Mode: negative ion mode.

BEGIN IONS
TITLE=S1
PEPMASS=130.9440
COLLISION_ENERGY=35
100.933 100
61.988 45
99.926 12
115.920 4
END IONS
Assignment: Reads as inorganic or metal-containing ion. RT = 528 s

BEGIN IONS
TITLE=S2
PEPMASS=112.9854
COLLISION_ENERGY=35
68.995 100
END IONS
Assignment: [M-H]- of C2HF3O2, probably Trifluoroacetic acid, O=C(O)C(F)(F)F. Likely class: Carboxylic acids and derivatives. RT = 530 s.
Ranked candidates for C2HF3O2 [M-H]-: Trifluoroacetic acid, O=C(O)C(F)(F)F, p=0.81; something else, p=0.19
Annotated peaks: m/z 68.995 CF3-

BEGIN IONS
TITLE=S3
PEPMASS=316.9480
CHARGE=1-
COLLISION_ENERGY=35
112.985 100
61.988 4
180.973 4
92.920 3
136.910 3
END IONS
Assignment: Reads as inorganic or metal-containing ion. RT = 528 s

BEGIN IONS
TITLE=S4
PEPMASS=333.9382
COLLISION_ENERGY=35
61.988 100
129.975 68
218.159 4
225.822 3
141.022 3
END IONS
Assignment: Likely salt cluster ion: C4NO7F6Na2-. A better scan would help confirm this. RT = 529 s

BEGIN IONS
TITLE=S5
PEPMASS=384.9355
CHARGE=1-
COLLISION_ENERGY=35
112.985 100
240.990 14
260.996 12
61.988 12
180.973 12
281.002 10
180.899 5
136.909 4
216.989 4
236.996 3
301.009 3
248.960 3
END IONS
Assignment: Likely salt cluster ion: C6O6F9Na2-. The spectrum may be mixed. RT = 530 s

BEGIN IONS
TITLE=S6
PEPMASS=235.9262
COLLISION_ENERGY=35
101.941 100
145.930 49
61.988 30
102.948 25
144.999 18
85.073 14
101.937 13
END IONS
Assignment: Reads as inorganic or metal-containing ion. RT = 527 s

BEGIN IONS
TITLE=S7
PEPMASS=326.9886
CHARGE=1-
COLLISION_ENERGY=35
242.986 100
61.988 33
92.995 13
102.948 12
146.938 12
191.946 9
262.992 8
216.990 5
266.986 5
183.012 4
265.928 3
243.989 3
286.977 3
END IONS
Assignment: Reads as inorganic or metal-containing ion. RT = 528 s

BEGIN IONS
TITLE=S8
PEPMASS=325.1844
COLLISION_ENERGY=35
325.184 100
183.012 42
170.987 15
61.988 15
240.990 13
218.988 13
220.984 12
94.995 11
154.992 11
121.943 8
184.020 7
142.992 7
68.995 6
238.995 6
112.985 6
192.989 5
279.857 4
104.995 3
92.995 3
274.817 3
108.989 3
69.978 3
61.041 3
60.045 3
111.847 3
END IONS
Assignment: Composition C18H29O3S-; not identified further. A better scan would help confirm this. RT = 527 s

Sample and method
Source: Vibrio cholerae
Mass spectrometer: Thermo Fusion Orbitrap
This injection: material: bacterial cells; method: rp neg; strain: N16961 background; factor: mutanat; sample source: Bacterial origin
Project: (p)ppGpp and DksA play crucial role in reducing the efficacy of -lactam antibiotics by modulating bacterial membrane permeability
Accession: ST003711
